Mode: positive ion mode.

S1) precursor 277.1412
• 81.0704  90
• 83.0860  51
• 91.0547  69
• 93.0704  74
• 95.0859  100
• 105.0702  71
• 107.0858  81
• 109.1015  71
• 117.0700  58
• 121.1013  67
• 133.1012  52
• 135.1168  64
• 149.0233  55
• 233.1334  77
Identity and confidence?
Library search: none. No formula scored well. By mass alone: 121.1013 C9H13+, 109.1015 C8H13+, 107.0858 C8H11+, 105.0702 C8H9+, 95.0859 C7H11+, 93.0704 C7H9+, 91.0547 C7H7+, 81.0704 C6H9+. Commonly read as 91.0547 (benzyl or tropylium), though other structures fit. Observed at 255 s.

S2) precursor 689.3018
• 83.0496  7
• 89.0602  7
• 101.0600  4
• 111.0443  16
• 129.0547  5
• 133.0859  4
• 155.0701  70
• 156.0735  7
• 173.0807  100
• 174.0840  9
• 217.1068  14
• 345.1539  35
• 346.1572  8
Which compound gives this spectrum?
Peaks explained: 345.1539 C16H25O8+, 173.0807 C8H13O4+, 155.0701 C8H11O3+. Ion formula probably C32H49O16+. Confidence 0.68. Observed at 256 s.
Possible structures for C16H24O8 [2M+H]+ (probability): 1,4,11,14-tetraoxacycloicosane-5,10,15,20-tetrone, O=C1CCCCC(=O)OCCOC(=O)CCCCC(=O)OCCO1 (0.30) | something else (0.70)

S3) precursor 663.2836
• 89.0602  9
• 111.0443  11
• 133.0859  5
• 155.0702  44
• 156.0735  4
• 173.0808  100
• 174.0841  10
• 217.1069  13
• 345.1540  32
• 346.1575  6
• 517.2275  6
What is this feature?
Ion formula probably C30H47O16+. This ion alone may not settle the call. Confidence 0.87. Observed at 256 s.

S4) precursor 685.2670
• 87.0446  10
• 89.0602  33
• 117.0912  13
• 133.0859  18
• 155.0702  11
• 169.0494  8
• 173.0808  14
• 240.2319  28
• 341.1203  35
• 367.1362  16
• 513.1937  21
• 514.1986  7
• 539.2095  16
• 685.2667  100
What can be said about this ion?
C30H46NaO16+; most likely C30H46O16 as [M+Na]+. No structure assigned. Class: Carboxylic acids and derivatives. This ion alone may not settle the call. Confidence 0.85. Observed at 257 s.

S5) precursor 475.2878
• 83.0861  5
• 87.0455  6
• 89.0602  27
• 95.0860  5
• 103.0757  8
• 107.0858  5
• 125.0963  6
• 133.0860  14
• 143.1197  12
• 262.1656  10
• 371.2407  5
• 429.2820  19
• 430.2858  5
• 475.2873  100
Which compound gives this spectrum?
Ion formula probably C28H43O4S+. This scan alone may not settle the call. Confidence 0.79. Observed at 257 s.
Possible structures for C28H42O4S [M+H]+ (probability): CSC(=O)CCC1(C)C(C)CCC2(C)C3CCC4(C)CCC(C)(C(=O)O)CC4C3=CC(=O)C12 (0.10) | something else (0.90)

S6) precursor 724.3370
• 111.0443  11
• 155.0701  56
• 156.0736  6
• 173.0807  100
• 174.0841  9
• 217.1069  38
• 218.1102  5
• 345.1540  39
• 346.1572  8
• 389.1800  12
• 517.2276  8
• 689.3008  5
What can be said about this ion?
C32H54NO17+; most likely C32H50O17 as [M+NH4]+. No structure assigned. Class: Carboxylic acids and derivatives. Confidence 0.77. Observed at 257 s.

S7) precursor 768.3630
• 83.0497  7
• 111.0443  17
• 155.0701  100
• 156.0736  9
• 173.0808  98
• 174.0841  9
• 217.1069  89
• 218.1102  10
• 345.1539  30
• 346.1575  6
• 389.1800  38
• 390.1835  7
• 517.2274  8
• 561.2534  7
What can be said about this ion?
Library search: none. No formula scored well. By mass alone: 155.0701 C8H11O3+, 111.0443 C6H7O2+, 83.0497 C5H7O+. Observed at 257 s.

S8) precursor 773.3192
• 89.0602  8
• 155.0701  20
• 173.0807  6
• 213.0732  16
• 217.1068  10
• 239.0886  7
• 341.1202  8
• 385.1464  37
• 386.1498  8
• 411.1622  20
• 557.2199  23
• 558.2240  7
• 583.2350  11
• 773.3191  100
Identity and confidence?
Fragment formulas: 557.2199 C24H38NaO13+, 411.1622 C18H28NaO9+, 385.1464 C16H26NaO9+. Ion formula probably C34H54NaO18+. Confidence 0.69. Observed at 257 s.
Possible structures for C34H54O18 [M+Na]+ (probability): O=C(CCCCC(=O)OCCOC(=O)CCCCC(=O)OCCOC(=O)CCCCC(=O)OCCOC(=O)CCCCC(=O)OCCO)OCCO (in silico) (0.10) | something else (0.90)

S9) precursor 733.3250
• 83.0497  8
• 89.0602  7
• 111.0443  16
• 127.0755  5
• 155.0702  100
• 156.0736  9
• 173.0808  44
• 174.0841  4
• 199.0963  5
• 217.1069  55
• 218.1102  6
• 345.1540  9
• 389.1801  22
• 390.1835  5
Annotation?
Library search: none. No formula scored well. By mass alone: 155.0702 C8H11O3+, 111.0443 C6H7O2+, 89.0602 C4H9O2+, 83.0497 C5H7O+. Observed at 258 s.

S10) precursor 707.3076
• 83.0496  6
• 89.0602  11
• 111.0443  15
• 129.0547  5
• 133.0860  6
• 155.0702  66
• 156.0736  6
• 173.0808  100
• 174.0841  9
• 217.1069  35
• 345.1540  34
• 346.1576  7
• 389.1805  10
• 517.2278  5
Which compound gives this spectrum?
Ion formula probably C32H51O17+. This ion alone may not settle the call. Confidence 0.55. Observed at 258 s.

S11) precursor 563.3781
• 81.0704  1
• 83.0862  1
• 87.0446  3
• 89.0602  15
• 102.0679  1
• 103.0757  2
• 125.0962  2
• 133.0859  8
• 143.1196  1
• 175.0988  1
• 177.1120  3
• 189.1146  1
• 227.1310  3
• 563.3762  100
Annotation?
Ion formula probably C27H56NaO10+. This ion alone may not settle the call. Confidence 0.67. Observed at 258 s.

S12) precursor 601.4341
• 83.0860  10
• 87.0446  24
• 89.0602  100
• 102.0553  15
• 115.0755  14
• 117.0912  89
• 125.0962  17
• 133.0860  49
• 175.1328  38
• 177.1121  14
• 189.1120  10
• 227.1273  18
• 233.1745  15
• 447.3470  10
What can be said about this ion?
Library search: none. No formula scored well. By mass alone: 125.0962 C8H13O+, 117.0912 C6H13O2+, 115.0755 C6H11O2+, 102.0553 C4H8NO2+, 89.0602 C4H9O2+, 87.0446 C4H7O2+, 83.0860 C6H11+. Commonly read as 89.0602 (polyethylene glycol unit), though other structures fit. Observed at 258 s.

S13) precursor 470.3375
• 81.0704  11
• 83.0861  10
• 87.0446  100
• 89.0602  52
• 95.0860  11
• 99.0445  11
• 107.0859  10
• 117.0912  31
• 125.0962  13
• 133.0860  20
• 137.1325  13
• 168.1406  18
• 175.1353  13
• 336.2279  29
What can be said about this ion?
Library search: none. No formula scored well. By mass alone: 137.1325 C10H17+, 125.0962 C8H13O+, 117.0912 C6H13O2+, 99.0445 C5H7O2+, 95.0860 C7H11+, 89.0602 C4H9O2+, 87.0446 C4H7O2+, 81.0704 C6H9+. Commonly read as 89.0602 (polyethylene glycol unit), though other structures fit. Observed at 259 s.

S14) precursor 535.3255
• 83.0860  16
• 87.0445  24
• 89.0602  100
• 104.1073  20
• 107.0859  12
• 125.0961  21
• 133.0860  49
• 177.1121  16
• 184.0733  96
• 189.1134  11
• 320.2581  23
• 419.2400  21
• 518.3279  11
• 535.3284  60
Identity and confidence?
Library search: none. No formula scored well. By mass alone: 125.0961 C8H13O+, 107.0859 C8H11+, 104.1073 C5H14NO+, 89.0602 C4H9O2+, 87.0445 C4H7O2+, 83.0860 C6H11+. Commonly read as 104.1073 (choline), 89.0602 (polyethylene glycol unit), though other structures fit. Observed at 259 s.

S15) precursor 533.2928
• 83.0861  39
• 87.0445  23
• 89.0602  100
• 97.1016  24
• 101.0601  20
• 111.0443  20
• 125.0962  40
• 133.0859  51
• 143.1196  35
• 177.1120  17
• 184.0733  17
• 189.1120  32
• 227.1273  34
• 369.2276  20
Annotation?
Tentatively CCCCCCCCCCCCOC1OC(CO)C(OC2OC(CO)C(O)C(O)C2O)C(O)C1O or a related isomer (C24H46O11, [M+Na]+). This ion alone may not settle the call. Confidence 0.52. Observed at 259 s.

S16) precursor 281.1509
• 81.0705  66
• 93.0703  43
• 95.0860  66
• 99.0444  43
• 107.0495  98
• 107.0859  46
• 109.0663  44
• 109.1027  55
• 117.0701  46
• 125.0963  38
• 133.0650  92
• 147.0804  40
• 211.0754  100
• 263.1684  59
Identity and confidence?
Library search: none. No formula scored well. By mass alone: 125.0963 C8H13O+, 117.0701 C9H9+, 107.0859 C8H11+, 107.0495 C7H7O+, 99.0444 C5H7O2+, 95.0860 C7H11+, 93.0703 C7H9+, 81.0705 C6H9+. Observed at 260 s.

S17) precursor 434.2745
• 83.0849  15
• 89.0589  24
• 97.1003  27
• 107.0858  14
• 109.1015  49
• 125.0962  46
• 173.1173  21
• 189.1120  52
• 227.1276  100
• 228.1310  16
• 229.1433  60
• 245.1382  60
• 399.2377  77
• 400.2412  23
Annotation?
Fragments: 399.2377 C21H35O7+, 245.1382 C12H21O5+, 229.1433 C12H21O4+, 227.1276 C12H19O4+. C21H40NO8+; most likely C21H36O8 as [M+NH4]+. No structure assigned. Confidence 0.99. Observed at 260 s.

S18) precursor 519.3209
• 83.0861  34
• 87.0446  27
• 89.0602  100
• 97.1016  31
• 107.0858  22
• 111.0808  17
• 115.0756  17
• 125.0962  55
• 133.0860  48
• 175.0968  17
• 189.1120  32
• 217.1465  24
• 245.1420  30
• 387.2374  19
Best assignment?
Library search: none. No formula scored well. By mass alone: 125.0962 C8H13O+, 115.0756 C6H11O2+, 111.0808 C7H11O+, 107.0858 C8H11+, 97.1016 C7H13+, 89.0602 C4H9O2+, 87.0446 C4H7O2+, 83.0861 C6H11+. Commonly read as 89.0602 (polyethylene glycol unit), though other structures fit. Observed at 260 s.

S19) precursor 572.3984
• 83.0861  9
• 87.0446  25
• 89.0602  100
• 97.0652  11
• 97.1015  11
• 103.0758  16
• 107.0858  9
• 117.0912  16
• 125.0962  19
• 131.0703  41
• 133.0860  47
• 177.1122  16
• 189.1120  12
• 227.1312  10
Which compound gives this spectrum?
Ion formula probably C40H50N3+. This ion alone may not settle the call. Much of the strong signal is not assigned to this ion. Observed at 260 s.

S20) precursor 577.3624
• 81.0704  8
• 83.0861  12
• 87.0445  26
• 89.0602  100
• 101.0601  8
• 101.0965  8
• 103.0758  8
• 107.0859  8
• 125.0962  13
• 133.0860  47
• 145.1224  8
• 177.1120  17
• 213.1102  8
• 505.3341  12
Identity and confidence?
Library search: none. No formula scored well. By mass alone: 145.1224 C8H17O2+, 125.0962 C8H13O+, 107.0859 C8H11+, 103.0758 C5H11O2+, 89.0602 C4H9O2+, 87.0445 C4H7O2+, 83.0861 C6H11+, 81.0704 C6H9+. Commonly read as 89.0602 (polyethylene glycol unit), though other structures fit. Observed at 261 s.

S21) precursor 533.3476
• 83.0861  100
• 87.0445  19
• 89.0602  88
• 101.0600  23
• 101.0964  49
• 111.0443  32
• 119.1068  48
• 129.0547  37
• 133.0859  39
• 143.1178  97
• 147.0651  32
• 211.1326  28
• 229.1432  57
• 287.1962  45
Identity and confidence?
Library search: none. No formula scored well. By mass alone: 143.1178 C7H15N2O+, 129.0547 C6H9O3+, 119.1068 C6H15O2+, 111.0443 C6H7O2+, 101.0964 C6H13O+, 101.0600 C5H9O2+, 89.0602 C4H9O2+, 83.0861 C6H11+. Commonly read as 89.0602 (polyethylene glycol unit), though other structures fit. Observed at 262 s.

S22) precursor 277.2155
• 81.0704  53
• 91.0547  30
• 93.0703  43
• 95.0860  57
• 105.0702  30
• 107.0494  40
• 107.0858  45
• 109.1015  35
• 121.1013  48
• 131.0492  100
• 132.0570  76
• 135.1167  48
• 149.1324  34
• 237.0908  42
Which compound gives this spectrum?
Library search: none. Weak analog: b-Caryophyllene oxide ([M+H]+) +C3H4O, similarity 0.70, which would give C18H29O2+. Formula candidates: C18H29O2+ 0.82. Under C18H29O2+: peaks explained: 135.1167 C10H15+, 131.0492 C9H7O+, 121.1013 C9H13+, 107.0858 C8H11+, 95.0860 C7H11+, 81.0704 C6H9+. Observed at 262 s.

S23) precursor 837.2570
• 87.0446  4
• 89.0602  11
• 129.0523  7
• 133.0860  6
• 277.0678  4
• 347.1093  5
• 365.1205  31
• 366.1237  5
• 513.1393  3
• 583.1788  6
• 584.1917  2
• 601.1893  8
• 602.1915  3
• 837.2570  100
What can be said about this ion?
C40H46NaO18+; most likely C40H46O18 as [M+Na]+. No structure assigned. This scan alone may not settle the call. Confidence 0.90. Observed at 263 s.
Possible structures for C40H46O18 [M+Na]+ (probability): O=C(OCCOCCO)c1ccccc1C(=O)OCCOCCOC(=O)c1ccccc1C(=O)OCCOCCOC(=O)c1ccccc1C(=O)OCCOCCO (in silico) (0.13) | COCC(O)COC(=O)c1ccccc1C(=O)OCCOCCOC(=O)c1ccccc1C(=O)OCCOCCOC(=O)c1ccccc1C(=O)OCC(O)COC (in silico) (0.03) | something else (0.84)

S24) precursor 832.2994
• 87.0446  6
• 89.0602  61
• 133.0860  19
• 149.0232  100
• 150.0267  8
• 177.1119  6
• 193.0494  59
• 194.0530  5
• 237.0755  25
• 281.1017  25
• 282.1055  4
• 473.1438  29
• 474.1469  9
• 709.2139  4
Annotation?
Assigned ions: 193.0494 C10H9O4+, 149.0232 C8H5O3+, 89.0602 C4H9O2+. C40H50NO18+; most likely C40H46O18 as [M+NH4]+. No structure assigned. Confidence 0.82. Observed at 264 s.
Possible structures for C40H46O18 [M+NH4]+ (probability): O=C(OCCOCCO)c1ccc(C(=O)OCCOCCOC(=O)c2ccc(C(=O)OCCOCCOC(=O)c3ccc(C(=O)OCCOCCO)cc3)cc2)cc1 (0.10) | O=C(OCCOCCO)c1ccccc1C(=O)OCCOCCOC(=O)c1ccccc1C(=O)OCCOCCOC(=O)c1ccccc1C(=O)OCCOCCO (in silico) (0.06) | O=C(OCCOCCOCCO)c1ccccc1C(=O)OCCOC(=O)c1ccccc1C(=O)OCCOC(=O)c1ccccc1C(=O)OCCOCCOCCO (in silico) (0.03) | something else (0.81)

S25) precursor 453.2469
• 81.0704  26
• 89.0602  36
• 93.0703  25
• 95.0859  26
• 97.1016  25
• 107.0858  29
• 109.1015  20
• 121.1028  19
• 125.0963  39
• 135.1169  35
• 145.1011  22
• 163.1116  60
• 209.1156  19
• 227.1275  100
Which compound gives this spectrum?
Possibly a dimer of the ion at 227.1275. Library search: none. No formula scored well. By mass alone: 163.1116 C11H15O+, 135.1169 C10H15+, 125.0963 C8H13O+, 107.0858 C8H11+, 95.0859 C7H11+, 93.0703 C7H9+, 89.0602 C4H9O2+, 81.0704 C6H9+. Commonly read as 89.0602 (polyethylene glycol unit), though other structures fit. Observed at 264 s.

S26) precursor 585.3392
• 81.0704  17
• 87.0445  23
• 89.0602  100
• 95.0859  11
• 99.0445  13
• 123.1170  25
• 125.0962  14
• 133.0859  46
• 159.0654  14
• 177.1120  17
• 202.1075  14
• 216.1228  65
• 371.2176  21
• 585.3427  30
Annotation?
Ion formula probably C34H49O8+. This spectrum alone may not be enough to confirm it. Confidence 0.59. Observed at 264 s.

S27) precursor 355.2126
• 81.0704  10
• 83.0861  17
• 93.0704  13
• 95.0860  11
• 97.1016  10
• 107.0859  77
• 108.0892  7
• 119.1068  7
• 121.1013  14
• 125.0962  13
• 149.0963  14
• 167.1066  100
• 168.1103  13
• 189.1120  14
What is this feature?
Peaks explained: 167.1066 C10H15O2+, 149.0963 C10H13O+, 107.0859 C8H11+, 83.0861 C6H11+. C19H31O6+; most likely C19H30O6 as [M+H]+. No structure assigned. Confidence 0.87. Observed at 264 s.

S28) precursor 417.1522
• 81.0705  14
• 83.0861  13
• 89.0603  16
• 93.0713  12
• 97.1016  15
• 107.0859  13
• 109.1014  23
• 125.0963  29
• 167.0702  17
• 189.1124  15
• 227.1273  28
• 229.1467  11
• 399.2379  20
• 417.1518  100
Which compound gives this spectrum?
C20H26NaO8+; most likely C20H26O8 as [M+Na]+. No structure assigned. This ion alone may not settle the call. Confidence 0.90. Observed at 265 s.

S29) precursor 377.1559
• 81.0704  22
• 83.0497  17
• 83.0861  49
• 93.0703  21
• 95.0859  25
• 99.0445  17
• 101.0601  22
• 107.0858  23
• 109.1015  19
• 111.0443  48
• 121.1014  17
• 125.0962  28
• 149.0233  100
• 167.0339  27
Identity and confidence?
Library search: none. Formula candidates: C15H25N2O9+ 0.27; C16H29N2O4S2+ 0.13. By mass alone: 125.0962 C8H13O+, 111.0443 C6H7O2+, 107.0858 C8H11+, 101.0601 C5H9O2+, 95.0859 C7H11+, 93.0703 C7H9+, 83.0861 C6H11+, 81.0704 C6H9+. Observed at 265 s.

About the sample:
Listed for the study as a whole: Homo sapiens, environmental samples
Mass spectrometer: Orbitrap (Q-Exactive)
Preparation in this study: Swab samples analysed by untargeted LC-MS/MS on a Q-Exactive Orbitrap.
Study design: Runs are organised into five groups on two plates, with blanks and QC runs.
Run details: material: swab
MassIVE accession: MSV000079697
